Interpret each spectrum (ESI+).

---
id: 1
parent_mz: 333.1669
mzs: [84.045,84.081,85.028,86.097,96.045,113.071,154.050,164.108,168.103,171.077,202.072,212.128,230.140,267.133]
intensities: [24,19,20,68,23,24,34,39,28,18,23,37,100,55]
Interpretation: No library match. Ranked ion formulas (unconfirmed): C14H25N2O7+ (score 0.23, explains 71%); C15H21N6O3+ (score 0.21, explains 82%). Low-mass fragments fit 154.050 C7H8NO3+, 113.071 C5H9N2O+, 96.045 C5H6NO+, 86.097 C5H12N+, 85.028 C4H5O2+, 84.081 C5H10N+, 84.045 C4H6NO+. Often a marker: 86.097 (leucine or isoleucine immonium), 84.081 (lysine or pipecolate immonium), 84.045 (glutamate or glutamine fragment); isomers are possible. It comes off at 57 s.

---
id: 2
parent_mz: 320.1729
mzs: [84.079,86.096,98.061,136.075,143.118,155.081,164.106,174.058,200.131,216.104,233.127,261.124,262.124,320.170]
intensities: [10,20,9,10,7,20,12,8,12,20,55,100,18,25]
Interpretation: [M+H]+ of C15H21N5O3; a weak lead is N=C(N)NCCCC1NC(=O)C(Cc2ccc(O)cc2)NC1=O or something close to it. It comes off at 58 s.
Fragment ions: 320.170: C15H22N5O3+ (precursor); 261.124: C14H17N2O3+ (CH5N3 lost); 200.131: C13H16N2+•; 164.106: C8H12N4+•; 155.081: C7H11N2O2+; 143.118: C7H15N2O+; 136.075: C8H10NO+; 98.061: C5H8NO+; 86.096: C5H12N+
Ranked candidates for C15H21N5O3 [M+H]+: N=C(N)NCCCC1NC(=O)C(Cc2ccc(O)cc2)NC1=O 66%; none of these 34%

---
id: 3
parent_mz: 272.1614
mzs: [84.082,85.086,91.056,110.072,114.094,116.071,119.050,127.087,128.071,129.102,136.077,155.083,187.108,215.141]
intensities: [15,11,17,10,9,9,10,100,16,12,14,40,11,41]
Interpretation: Ion formula C12H22N3O4+; adduct and structure open. A better scan would help confirm this. It comes off at 62 s.
Fragment ions: 187.108: C8H15N2O3+ (C4H7NO lost); 129.102: C6H13N2O+; 128.071: C6H10NO2+; 127.087: C6H11N2O+; 116.071: C5H10NO2+
Ranked candidates for C12H21N3O4 [M+H]+: Gly-Pro-Val, CC(C)C(NC(=O)C1CCCN1C(=O)CN)C(=O)O 20%; none of these 80%

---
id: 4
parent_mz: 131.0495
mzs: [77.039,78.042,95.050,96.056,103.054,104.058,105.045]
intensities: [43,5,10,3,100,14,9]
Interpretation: Ion formula C9H7O+; adduct and structure open. A better scan would help confirm this. It comes off at 66 s.
Fragment ions: 103.054: C8H7+ (CO lost); 77.039: C6H5+ (C3H2O lost)

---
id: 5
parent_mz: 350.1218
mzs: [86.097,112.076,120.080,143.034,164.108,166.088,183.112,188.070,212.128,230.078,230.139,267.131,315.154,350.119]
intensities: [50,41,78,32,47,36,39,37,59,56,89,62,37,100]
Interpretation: [M+Na]+ of C15H21NO7; best candidate, uncertain: O=CC(NC(Cc1ccccc1)C(=O)O)C(O)C(O)C(O)CO. It comes off at 66 s.
Fragment ions: 350.119: C15H21NNaO7+ (precursor); 230.139: C11H20NO4+; 230.078: C11H13NNaO3+; 212.128: C11H18NO3+; 188.070: C11H10NO2+; 164.108: C10H14NO+; 143.034: C6H7O4+; 120.080: C8H10N+; 112.076: C6H10NO+; 86.097: C5H12N+
Ranked candidates for C15H21NO7 [M+Na]+: O=CC(NC(Cc1ccccc1)C(=O)O)C(O)C(O)C(O)CO 56%; none of these 44%

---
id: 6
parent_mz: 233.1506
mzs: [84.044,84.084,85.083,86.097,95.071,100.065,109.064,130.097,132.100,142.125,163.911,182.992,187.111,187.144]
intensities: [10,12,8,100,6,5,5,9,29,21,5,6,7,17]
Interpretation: Best ion formula, uncertain: C10H21N2O4+. Class: Carboxylic acids and derivatives. It comes off at 70 s.
Fragment ions: 187.144: C9H19N2O2+ (CH2O2 lost); 109.064: C7H9O+; 86.097: C5H12N+; 84.044: C4H6NO+

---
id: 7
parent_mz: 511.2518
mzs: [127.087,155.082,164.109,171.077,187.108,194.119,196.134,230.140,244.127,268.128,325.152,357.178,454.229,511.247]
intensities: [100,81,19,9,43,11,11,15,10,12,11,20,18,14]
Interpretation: [M+H]+ of C22H34N6O8; a weak lead is CC(NC(=O)C1CCCN1C(=O)CNC(=O)C1CC(O)CN1C(=O)C1CCCN1C(=O)CN)C(=O)O or something close to it. Class: Polypeptides. It comes off at 71 s.
Fragment ions: 511.247: C22H35N6O8+ (precursor); 454.229: C20H32N5O7+ (C2H3NO lost); 357.178: C15H25N4O6+; 244.127: C8H16N6O3+•; 230.140: C12H16N5+; 196.134: C11H18NO2+; 187.108: C8H15N2O3+; 171.077: C7H11N2O3+; 155.082: C7H11N2O2+; 127.087: C6H11N2O+
Ranked candidates for C22H34N6O8 [M+H]+: CC(NC(=O)C1CCCN1C(=O)CNC(=O)C1CC(O)CN1C(=O)C1CCCN1C(=O)CN)C(=O)O 69%; none of these 31%

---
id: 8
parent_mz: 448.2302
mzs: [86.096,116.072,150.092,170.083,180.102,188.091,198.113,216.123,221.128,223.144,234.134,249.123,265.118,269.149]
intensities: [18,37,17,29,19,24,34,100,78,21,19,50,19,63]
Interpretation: C19H34N3O9+; most likely C19H33N3O9 as [M+H]+. No structure assigned. It comes off at 72 s.
Fragment ions: 269.149: C13H21N2O4+; 234.134: C10H20NO5+; 223.144: C12H19N2O2+; 221.128: C12H17N2O2+; 216.123: C10H18NO4+; 198.113: C10H16NO3+; 188.091: C8H14NO4+; 180.102: C10H14NO2+; 170.083: C11H10N2+•; 150.092: C9H12NO+; 86.096: C5H12N+
Ranked candidates for C19H33N3O9 [M+H]+: CC(NC(=O)C(NCC(=O)C(O)C(O)C(O)CO)C(C)C)C(=O)N1CCCC1C(=O)O (in silico) 18%; none of these 82%

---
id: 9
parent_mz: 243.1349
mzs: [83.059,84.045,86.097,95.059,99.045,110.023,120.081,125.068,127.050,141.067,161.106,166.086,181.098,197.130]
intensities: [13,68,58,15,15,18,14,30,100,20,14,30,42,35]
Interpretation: Best ion formula, uncertain: C11H19N2O4+. A better scan would help confirm this. It comes off at 72 s.
Fragment ions: 181.098: C9H13N2O2+ (C2H6O2 lost); 166.086: C9H12NO2+ (C2H7NO2 lost); 161.106: C10H13N2+ (CH6O4 lost); 127.050: C5H7N2O2+; 120.081: C8H10N+; 110.023: C5H4NO2+; 99.045: C5H7O2+; 86.097: C5H12N+; 84.045: C4H6NO+

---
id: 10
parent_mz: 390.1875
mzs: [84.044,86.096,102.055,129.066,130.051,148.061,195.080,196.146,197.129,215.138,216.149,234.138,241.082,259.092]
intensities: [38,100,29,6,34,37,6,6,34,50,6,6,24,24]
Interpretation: [M+H]+ of C16H27N3O8; a weak lead is Glu-Leu-Glu, CC(C)CC(NC(=O)C(N)CCC(=O)O)C(=O)NC(CCC(=O)O)C(=O)O or something close to it. Class: Polypeptides. It comes off at 74 s.
Fragment ions: 259.092: C10H15N2O6+; 241.082: C10H13N2O5+; 216.149: C13H18N3+; 215.138: C10H19N2O3+; 197.129: C10H17N2O2+; 195.080: C14H11O+; 148.061: C5H10NO4+; 130.051: C5H8NO3+; 129.066: C5H9N2O2+; 102.055: C4H8NO2+; 86.096: C5H12N+; 84.044: C4H6NO+
Ranked candidates for C16H27N3O8 [M+H]+: Glu-Leu-Glu, CC(C)CC(NC(=O)C(N)CCC(=O)O)C(=O)NC(CCC(=O)O)C(=O)O 59%; Glu-Ile-Glu, CCC(C)C(NC(=O)C(N)CCC(=O)O)C(=O)NC(CCC(=O)O)C(=O)O 4%; none of these 37%

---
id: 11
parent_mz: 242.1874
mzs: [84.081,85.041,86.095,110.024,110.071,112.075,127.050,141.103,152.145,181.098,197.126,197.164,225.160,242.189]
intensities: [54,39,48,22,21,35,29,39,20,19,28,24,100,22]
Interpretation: Best ion formula, uncertain: C12H24N3O2+. A better scan would help confirm this. It comes off at 77 s.
Fragment ions: 242.189: C12H24N3O2+ (precursor); 225.160: C12H21N2O2+ (NH3 lost); 197.164: C11H21N2O+ (CH3NO lost); 141.103: C7H13N2O+; 127.050: C5H7N2O2+; 112.075: C6H10NO+; 110.071: C5H8N3+; 110.024: C5H4NO2+; 84.081: C5H10N+
Ranked candidates: H-Lys-Leu-OH, CC(C)CC(NC(=O)C(N)CCCCN)C(=O)O as [M+H-H2O]+ 10%; 3-(4-aminobutyl)-6-(2-methylpropyl)piperazine-2,5-dione, CC(C)CC1NC(=O)C(CCCCN)NC1=O as [M+H]+ 3%; none of these 87%

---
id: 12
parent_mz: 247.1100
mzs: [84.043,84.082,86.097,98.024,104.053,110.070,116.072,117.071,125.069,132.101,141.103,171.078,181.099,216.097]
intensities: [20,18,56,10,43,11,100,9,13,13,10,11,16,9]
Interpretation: Best ion formula, uncertain: C10H19N2O3S+. A better scan would help confirm this. It comes off at 78 s.

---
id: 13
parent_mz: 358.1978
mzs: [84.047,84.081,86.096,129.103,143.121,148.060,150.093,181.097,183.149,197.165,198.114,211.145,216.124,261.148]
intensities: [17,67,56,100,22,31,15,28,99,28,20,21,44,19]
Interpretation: Best ion formula, uncertain: C16H28N3O6+. A better scan would help confirm this. It comes off at 78 s.
Fragment ions: 261.148: C14H19N3O2+•; 216.124: C13H16N2O+•; 211.145: C11H19N2O2+; 198.114: C10H16NO3+; 197.165: C11H21N2O+; 183.149: C10H19N2O+; 181.097: C9H13N2O2+; 148.060: C5H10NO4+; 86.096: C5H12N+; 84.081: C5H10N+

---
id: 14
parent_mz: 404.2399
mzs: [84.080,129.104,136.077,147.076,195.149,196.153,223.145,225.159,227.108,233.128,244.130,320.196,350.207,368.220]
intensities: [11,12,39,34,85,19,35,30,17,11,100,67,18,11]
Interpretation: C18H34N3O7+; most likely C18H33N3O7 as [M+H]+. No structure assigned. Class: Carboxylic acids and derivatives. A better scan would help confirm this. It comes off at 80 s.
Fragment ions: 350.207: C18H28N3O4+ (3 H2O lost); 320.196: C17H26N3O3+ (CH8O4 lost); 244.130: C10H18N3O4+; 227.108: C15H15O2+; 225.159: C12H21N2O2+; 223.145: C12H19N2O2+; 195.149: C11H19N2O+; 147.076: C5H11N2O3+; 136.077: C8H10NO+; 84.080: C5H10N+

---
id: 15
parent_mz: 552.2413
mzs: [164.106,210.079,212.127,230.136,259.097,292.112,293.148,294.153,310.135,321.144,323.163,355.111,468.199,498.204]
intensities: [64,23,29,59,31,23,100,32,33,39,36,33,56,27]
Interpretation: C22H38N3O13+; most likely C22H37N3O13 as [M+H]+. No structure assigned. A better scan would help confirm this. It comes off at 80 s.
Fragment ions: 498.204: C19H34N2O13+•; 468.199: C21H30N3O9+ (CH8O4 lost); 293.148: C15H21N2O4+; 259.097: C15H15O4+; 212.127: C11H18NO3+; 210.079: C13H10N2O+•; 164.106: C10H14NO+

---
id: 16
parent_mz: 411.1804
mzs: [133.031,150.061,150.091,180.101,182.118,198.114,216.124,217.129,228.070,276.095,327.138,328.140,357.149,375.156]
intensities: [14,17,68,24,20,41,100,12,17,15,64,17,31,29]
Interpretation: C16H31N2O8S+; most likely C16H30N2O8S as [M+H]+. No structure assigned. Class: Carboxylic acids and derivatives. It comes off at 81 s.
Fragment ions: 357.149: C16H25N2O5S+ (3 H2O lost); 327.138: C15H23N2O4S+ (CH8O4 lost); 276.095: C10H16N2O7+•; 228.070: C6H14NO8+; 216.124: C10H18NO4+; 198.114: C13H14N2+•; 182.118: C10H16NO2+; 180.101: C10H14NO2+; 150.091: C9H12NO+; 133.031: C5H9O2S+
Ranked candidates for C16H30N2O8S [M+H]+: CSCCC(NC(=O)C(NCC(=O)C(O)C(O)C(O)CO)C(C)C)C(=O)O (in silico) 9%; CSCCC(NC(=O)C(NCC1(O)OCC(O)C(O)C1O)C(C)C)C(=O)O (in silico) 4%; none of these 87%

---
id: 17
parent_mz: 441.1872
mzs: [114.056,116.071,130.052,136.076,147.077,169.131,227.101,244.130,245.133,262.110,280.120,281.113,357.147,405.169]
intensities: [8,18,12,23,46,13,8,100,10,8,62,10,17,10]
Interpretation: C20H29N2O9+; most likely C20H28N2O9 as [M+H]+. No structure assigned. Class: Carboxylic acids and derivatives. A better scan would help confirm this. It comes off at 83 s.
Fragment ions: 281.113: C13H17N2O5+; 280.120: C17H16N2O2+•; 147.077: C5H11N2O3+; 136.076: C8H10NO+; 130.052: C8H6N2+•; 116.071: C5H10NO2+
Ranked candidates for C20H28N2O9 [M+H]+: O=C(CNC(Cc1ccc(O)cc1)C(=O)N1CCCC1C(=O)O)C(O)C(O)C(O)CO (in silico) 6%; O=C(O)C1CCCN1C(=O)C(Cc1ccc(O)cc1)NCC1(O)OC(CO)C(O)C1O (in silico) 5%; none of these 89%

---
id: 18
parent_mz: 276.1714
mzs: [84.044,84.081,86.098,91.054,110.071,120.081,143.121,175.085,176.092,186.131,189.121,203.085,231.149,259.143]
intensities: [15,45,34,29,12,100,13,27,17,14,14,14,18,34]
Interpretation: Best ion formula, uncertain: C15H22N3O2+. It comes off at 85 s.
Fragment ions: 259.143: C15H19N2O2+ (NH3 lost); 231.149: C14H19N2O+ (CH3NO lost); 120.081: C8H10N+; 110.071: C5H8N3+; 91.054: C7H7+; 84.081: C5H10N+; 84.044: C4H6NO+
Ranked candidates for C15H21N3O2 [M+H]+: 3-(4-aminobutyl)-6-benzylpiperazine-2,5-dione, NCCCCC1NC(=O)C(Cc2ccccc2)NC1=O 10%; none of these 90%

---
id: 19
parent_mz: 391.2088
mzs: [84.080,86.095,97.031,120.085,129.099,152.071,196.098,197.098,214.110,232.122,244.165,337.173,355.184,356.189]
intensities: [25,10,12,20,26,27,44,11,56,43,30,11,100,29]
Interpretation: Best ion formula, uncertain: C17H31N2O8+. A better scan would help confirm this. It comes off at 87 s.

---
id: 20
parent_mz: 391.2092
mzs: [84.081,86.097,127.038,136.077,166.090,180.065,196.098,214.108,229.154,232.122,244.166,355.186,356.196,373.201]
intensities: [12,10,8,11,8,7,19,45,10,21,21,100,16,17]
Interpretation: C17H31N2O8+; most likely C17H30N2O8 as [M+H]+. No structure assigned. A better scan would help confirm this. It comes off at 88 s.
Fragment ions: 356.196: C17H28N2O6+•; 355.186: C17H27N2O6+ (2 H2O lost); 229.154: C11H21N2O3+; 214.108: C10H16NO4+; 196.098: C10H14NO3+; 180.065: C9H10NO3+; 86.097: C5H12N+; 84.081: C5H10N+

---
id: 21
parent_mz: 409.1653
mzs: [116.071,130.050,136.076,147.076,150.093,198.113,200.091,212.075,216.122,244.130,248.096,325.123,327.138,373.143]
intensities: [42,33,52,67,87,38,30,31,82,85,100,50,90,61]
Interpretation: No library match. No formula scored well. Mass differences fit 2 H2O to 373.143. Low-mass fragments fit 147.076 C5H11N2O3+, 130.050 C5H8NO3+, 116.071 C5H10NO2+. It comes off at 89 s.

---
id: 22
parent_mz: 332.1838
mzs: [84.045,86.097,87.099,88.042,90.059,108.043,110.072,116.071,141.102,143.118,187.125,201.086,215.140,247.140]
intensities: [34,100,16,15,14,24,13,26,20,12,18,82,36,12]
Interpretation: C14H26N3O6+; most likely C14H25N3O6 as [M+H]+. No structure assigned. A better scan would help confirm this. It comes off at 89 s.
Fragment ions: 215.140: C10H19N2O3+; 201.086: C8H13N2O4+; 143.118: C7H15N2O+; 141.102: C7H13N2O+; 116.071: C5H10NO2+; 86.097: C5H12N+; 84.045: C4H6NO+
Ranked candidates for C14H25N3O6 [M+H]+: Ile-Glu-Ala, CCC(C)C(N)C(=O)NC(CCC(=O)O)C(=O)NC(C)C(=O)O 15%; Glu-Ala-Leu, CC(C)CC(NC(=O)C(C)NC(=O)C(N)CCC(=O)O)C(=O)O 3%; Ala-Glu-Ile, CCC(C)C(NC(=O)C(CCC(=O)O)NC(=O)C(C)N)C(=O)O 3%; none of these 79%

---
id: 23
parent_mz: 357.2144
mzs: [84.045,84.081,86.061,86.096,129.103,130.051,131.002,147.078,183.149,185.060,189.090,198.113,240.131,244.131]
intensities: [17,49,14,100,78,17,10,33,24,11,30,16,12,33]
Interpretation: [M+H]+ of C16H28N4O5; a weak lead is Ile-Pro-Gln, CCC(C)C(N)C(=O)N1CCCC1C(=O)NC(CCC(N)=O)C(=O)O or something close to it. A better scan would help confirm this. It comes off at 89 s.
Fragment ions: 198.113: C10H16NO3+; 185.060: C12H9O2+; 183.149: C10H19N2O+; 130.051: C5H8NO3+; 129.103: C6H13N2O+; 86.096: C5H12N+; 84.081: C5H10N+; 84.045: C4H6NO+
Ranked candidates for C16H28N4O5 [M+H]+: Ile-Pro-Gln, CCC(C)C(N)C(=O)N1CCCC1C(=O)NC(CCC(N)=O)C(=O)O 31%; Leu-Pro-Gln, CC(C)CC(N)C(=O)N1CCCC1C(=O)NC(CCC(N)=O)C(=O)O 16%; none of these 53%

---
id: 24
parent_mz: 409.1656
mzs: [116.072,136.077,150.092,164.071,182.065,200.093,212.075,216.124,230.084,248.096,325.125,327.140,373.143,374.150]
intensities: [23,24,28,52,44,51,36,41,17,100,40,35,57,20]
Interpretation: Best ion formula, uncertain: C16H29N2O8S+. It comes off at 90 s.
Fragment ions: 374.150: C16H26N2O6S+•; 373.143: C16H25N2O6S+ (2 H2O lost); 248.096: C10H18NO4S+; 230.084: C10H16NO3S+; 216.124: C10H18NO4+; 212.075: C10H14NO2S+; 200.093: C12H12N2O+•; 182.065: C5H12NO6+; 164.071: C9H10NO2+; 150.092: C9H12NO+; 116.072: C5H10NO2+
Ranked candidates for C16H28N2O8S [M+H]+: CSCCC(NCC(=O)C(O)C(O)C(O)CO)C(=O)N1CCCC1C(=O)O (in silico) 15%; none of these 85%

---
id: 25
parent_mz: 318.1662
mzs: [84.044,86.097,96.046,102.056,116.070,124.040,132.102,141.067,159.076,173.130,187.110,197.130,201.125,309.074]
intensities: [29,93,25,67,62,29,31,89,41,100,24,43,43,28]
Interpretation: Best ion formula, uncertain: C13H24N3O6+. It comes off at 92 s.

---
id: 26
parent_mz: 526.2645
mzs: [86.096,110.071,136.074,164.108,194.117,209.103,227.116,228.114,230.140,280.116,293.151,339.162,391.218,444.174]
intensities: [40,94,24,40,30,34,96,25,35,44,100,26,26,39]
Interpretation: Best ion formula, uncertain: C22H36N7O8+. A better scan would help confirm this. It comes off at 93 s.
Fragment ions: 444.174: C20H24N6O6+•; 391.218: C16H31N4O7+; 339.162: C10H23N6O7+; 293.151: C15H21N2O4+; 228.114: C13H14N3O+; 194.117: C11H16NO2+; 136.074: C6H8N4+•; 110.071: C5H8N3+; 86.096: C5H12N+

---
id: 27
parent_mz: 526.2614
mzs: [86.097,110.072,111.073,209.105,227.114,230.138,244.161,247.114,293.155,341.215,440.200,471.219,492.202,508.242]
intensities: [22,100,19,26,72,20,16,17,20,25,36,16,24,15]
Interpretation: Best ion formula, uncertain: C22H36N7O8+. A better scan would help confirm this. It comes off at 94 s.
Fragment ions: 471.219: C19H31N6O8+ (C3H5N lost); 440.200: C20H30N3O8+ (C2H6N4 lost); 247.114: C7H15N6O4+; 230.138: C11H20NO4+; 209.105: C11H15NO3+•; 86.097: C5H12N+

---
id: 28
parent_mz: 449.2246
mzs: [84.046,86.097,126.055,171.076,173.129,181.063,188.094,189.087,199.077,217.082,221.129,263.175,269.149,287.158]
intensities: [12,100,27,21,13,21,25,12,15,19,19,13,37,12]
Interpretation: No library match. No formula scored well. Low-mass fragments fit 171.076 C7H11N2O3+, 86.097 C5H12N+. Often a marker: 86.097 (leucine or isoleucine immonium); isomers are possible. It comes off at 97 s.

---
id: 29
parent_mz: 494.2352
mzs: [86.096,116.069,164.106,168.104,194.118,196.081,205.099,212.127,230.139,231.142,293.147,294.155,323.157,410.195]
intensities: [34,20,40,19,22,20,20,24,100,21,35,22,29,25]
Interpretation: Best ion formula, uncertain: C20H36N3O11+. A better scan would help confirm this. It comes off at 97 s.
Fragment ions: 294.155: C12H24NO7+; 230.139: C11H20NO4+; 212.127: C11H18NO3+; 196.081: C6H14NO6+; 194.118: C11H16NO2+; 86.096: C5H12N+

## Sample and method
Sample origin: Prevotella histicola
Mass spectrometer: maXis
Preparation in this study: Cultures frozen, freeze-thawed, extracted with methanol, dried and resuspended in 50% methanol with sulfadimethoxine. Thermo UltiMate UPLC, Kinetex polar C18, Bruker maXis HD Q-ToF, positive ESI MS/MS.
This injection: strain: Prevotella histicola F0411; extract: methanol; time: 72 h anaerobic incubation; medium: reinforced clostridial medium with bile salts; method: polar C18 reverse phase, positive ESI, maXis Q-ToF; material: bacterial culture
Title: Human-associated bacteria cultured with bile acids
